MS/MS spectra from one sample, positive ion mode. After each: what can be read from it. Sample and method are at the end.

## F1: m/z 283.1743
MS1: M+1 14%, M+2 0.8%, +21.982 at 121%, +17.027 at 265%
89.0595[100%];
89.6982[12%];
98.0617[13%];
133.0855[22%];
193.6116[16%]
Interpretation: Tentatively Hexaethylene glycol, OCCOCCOCCOCCOCCOCCO (C12H26O7, [M+H]+). Confidence 0.63. Elutes at 7.4 min. Energy setting: 40.
Peak formulas, by exact mass: m/z 89.0595 C4H9O2+; m/z 133.0855 C6H13O3+
Candidates for C12H26O7 [M+H]+, with the chance of each: 0.63 Hexaethylene glycol, OCCOCCOCCOCCOCCOCCO; 0.37 none of these

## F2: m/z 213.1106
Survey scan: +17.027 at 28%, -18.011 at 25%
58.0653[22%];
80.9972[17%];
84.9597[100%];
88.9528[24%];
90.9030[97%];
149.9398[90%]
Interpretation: Likely inorganic or metal-containing ion. Confidence 0.80. Elutes at 7.4 min. Energy setting: 40.

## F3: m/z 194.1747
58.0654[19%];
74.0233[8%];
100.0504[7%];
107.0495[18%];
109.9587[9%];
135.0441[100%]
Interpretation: Unknown. The spectrum may be mixed. Elutes at 7.5 min. Energy setting: 40.

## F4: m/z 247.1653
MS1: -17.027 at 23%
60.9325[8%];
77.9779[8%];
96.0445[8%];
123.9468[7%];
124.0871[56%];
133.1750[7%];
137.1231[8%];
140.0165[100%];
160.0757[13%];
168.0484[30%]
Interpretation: The ion at 124.0871 would be the monomer if this is a proton-bound dimer. Elutes at 7.6 min. Energy setting: 40.

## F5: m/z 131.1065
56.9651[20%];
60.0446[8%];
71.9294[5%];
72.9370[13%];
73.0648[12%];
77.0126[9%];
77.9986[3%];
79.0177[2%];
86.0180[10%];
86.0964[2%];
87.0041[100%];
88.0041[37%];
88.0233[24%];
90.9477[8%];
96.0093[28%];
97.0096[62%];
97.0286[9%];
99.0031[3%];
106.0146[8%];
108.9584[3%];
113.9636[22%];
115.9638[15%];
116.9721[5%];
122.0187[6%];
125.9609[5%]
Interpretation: Tentative composition C7H15O2+. Another ion of the same compound would help confirm this. Some main peaks are unassigned, so the spectrum may be mixed. The spectrum may be mixed. Elutes at 7.6 min. Energy setting: 40.

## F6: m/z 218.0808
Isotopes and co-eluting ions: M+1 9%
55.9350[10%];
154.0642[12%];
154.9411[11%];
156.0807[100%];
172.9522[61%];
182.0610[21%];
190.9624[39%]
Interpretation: Precursor loses 2 H2O to 182.0610, CH2O2 + H2O to 154.0642. Elutes at 7.6 min. Energy setting: 40.

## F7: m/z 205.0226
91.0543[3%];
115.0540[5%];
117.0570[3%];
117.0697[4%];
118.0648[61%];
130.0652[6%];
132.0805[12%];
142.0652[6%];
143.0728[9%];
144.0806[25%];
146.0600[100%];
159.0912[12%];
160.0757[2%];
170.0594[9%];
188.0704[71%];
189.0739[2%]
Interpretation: No confident match or formula. The spectrum may be mixed. Elutes at 7.7 min. Energy setting: 40.

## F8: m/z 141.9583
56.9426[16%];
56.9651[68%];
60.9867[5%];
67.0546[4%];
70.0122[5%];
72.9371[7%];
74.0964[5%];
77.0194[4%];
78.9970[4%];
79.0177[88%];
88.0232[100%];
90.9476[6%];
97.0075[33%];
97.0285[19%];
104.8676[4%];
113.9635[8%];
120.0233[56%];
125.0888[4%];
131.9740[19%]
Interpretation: No annotation. Elutes at 7.7 min. Energy setting: 40.

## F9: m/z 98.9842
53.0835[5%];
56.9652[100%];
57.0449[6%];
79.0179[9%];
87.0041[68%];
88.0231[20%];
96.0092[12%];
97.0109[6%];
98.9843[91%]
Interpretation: Tentative composition C2H4KO2+. This spectrum alone may not be enough to confirm it. Some main peaks are unassigned, so the spectrum may be mixed. The spectrum may be mixed. Elutes at 7.7 min. Energy setting: 40.

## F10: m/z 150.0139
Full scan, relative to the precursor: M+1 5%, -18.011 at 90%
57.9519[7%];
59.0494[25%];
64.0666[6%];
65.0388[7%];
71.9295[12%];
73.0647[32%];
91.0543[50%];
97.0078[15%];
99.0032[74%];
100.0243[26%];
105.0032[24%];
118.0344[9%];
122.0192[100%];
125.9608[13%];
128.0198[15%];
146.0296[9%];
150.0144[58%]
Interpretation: Precursor loses CO to 122.0192. Elutes at 7.8 min. Energy setting: 40.

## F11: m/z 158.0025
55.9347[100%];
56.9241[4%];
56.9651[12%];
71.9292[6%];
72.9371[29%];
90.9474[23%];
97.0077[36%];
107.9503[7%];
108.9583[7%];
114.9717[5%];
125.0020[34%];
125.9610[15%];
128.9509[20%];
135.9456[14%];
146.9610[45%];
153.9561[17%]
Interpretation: Likely inorganic or metal-containing ion. Confidence 0.80. The spectrum may be mixed. Elutes at 7.9 min. Energy setting: 40.

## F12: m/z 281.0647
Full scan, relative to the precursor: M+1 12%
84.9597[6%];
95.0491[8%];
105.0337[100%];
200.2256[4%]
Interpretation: Tentative composition C13H13O7+. Confidence 0.64. Elutes at 8.0 min. Energy setting: 40.
Peak formulas, by exact mass: m/z 95.0491 C6H7O+; m/z 105.0337 C7H5O+
Candidates, with the chance of each: 0.30 Benzoyl glucuronide, O=C(OC1OC(C(=O)O)C(O)C(O)C1O)c1ccccc1 as [M+H-H2O]+; 0.03 O=C1OC(C(O)COC(=O)c2ccccc2)C(O)=C1O as [M+H]+; 0.67 none of these

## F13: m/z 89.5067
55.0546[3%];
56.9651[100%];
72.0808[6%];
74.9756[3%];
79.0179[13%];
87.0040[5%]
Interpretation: Not annotated. Elutes at 8.1 min. Energy setting: 40.

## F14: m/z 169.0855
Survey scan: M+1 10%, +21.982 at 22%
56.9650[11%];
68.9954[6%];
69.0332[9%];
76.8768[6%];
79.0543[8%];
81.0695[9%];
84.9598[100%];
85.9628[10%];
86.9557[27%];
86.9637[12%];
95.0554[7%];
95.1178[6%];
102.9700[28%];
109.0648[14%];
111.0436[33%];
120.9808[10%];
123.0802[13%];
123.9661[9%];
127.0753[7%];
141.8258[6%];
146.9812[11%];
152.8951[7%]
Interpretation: Tentative composition C9H13O3+. Some main peaks are unassigned, so the spectrum may be mixed. Elutes at 8.2 min. Energy setting: 40.

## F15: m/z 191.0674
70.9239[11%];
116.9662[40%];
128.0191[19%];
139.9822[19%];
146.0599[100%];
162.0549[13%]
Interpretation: Tentative composition C9H12NaO3+. Another ion of the same compound would help confirm this. Some main peaks are unassigned, so the spectrum may be mixed. The spectrum may be mixed. Elutes at 8.2 min. Energy setting: 40.

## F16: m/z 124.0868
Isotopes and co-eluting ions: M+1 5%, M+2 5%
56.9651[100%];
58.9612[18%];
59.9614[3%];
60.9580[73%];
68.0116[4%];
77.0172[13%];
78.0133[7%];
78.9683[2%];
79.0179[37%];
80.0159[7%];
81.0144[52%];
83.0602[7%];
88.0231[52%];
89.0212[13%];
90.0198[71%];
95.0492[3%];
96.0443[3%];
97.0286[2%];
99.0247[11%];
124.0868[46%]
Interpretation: The ion is C6H10N3+. Another ion of the same compound would help confirm this. Some main peaks are unassigned, so the spectrum may be mixed. Elutes at 8.2 min. Energy setting: 40.

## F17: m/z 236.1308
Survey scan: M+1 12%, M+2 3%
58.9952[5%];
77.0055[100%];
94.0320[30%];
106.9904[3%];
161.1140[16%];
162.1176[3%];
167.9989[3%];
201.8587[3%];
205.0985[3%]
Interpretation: Tentative composition C10H22NO3S+. Confidence 0.71. Elutes at 8.2 min. Energy setting: 40.
Peak formulas, by exact mass: m/z 58.9952 C2H3S+; m/z 77.0055 C2H5OS+; m/z 94.0320 C2H8NOS+

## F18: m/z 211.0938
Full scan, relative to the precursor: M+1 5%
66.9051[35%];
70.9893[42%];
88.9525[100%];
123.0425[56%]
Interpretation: Tentative composition C9H16NaO4+. Some main peaks are unassigned, so the spectrum may be mixed. Elutes at 8.2 min. Energy setting: 40.

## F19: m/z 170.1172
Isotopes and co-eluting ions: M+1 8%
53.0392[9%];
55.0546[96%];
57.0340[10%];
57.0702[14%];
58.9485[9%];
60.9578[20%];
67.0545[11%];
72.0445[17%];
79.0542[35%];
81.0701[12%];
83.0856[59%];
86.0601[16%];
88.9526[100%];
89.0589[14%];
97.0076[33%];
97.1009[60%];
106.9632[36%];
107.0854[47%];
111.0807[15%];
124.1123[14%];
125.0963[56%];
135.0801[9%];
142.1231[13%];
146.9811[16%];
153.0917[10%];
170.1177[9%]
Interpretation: The ion is C9H16NO2+. Confidence 1.00. Elutes at 8.2 min. Energy setting: 40.
Peak formulas, by exact mass: m/z 53.0392 C4H5+; m/z 55.0546 C4H7+; m/z 57.0340 C3H5O+; m/z 57.0702 C4H9+; m/z 67.0545 C5H7+; m/z 72.0445 C3H6NO+ (C6H10O lost); m/z 79.0542 C6H7+ (C3H9NO2 lost); m/z 81.0701 C6H9+ (C3H7NO2 lost); m/z 83.0856 C6H11+ (C3H5NO2 lost); m/z 86.0601 C4H8NO+ (C5H8O lost); m/z 97.1009 C7H13+ (C2H3NO2 lost); m/z 107.0854 C8H11+ (CH5NO2 lost); m/z 111.0807 C7H11O+ (C2H5NO lost); m/z 124.1123 C8H14N+ (CH2O2 lost); m/z 125.0963 C8H13O+ (CH3NO lost); m/z 135.0801 C9H11O+ (H2O + NH3 lost); m/z 142.1231 C8H16NO+ (CO lost); m/z 153.0917 C9H13O2+ (NH3 lost); m/z 170.1177 C9H16NO2+ (precursor)
Candidates for C9H17NO3 [M+H-H2O]+, with the chance of each: 0.11 9-amino-9-oxononanoic acid, NC(=O)CCCCCCCC(=O)O; 0.89 none of these

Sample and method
Organism: Canis lupus familiaris
Acquired on: Thermo Q Exactive Orbitrap
Sample: material: serum; chromatography: Reversed phase; ACE Excel 2 C18-PFP (100 x 2.1mm, 2um)
Study: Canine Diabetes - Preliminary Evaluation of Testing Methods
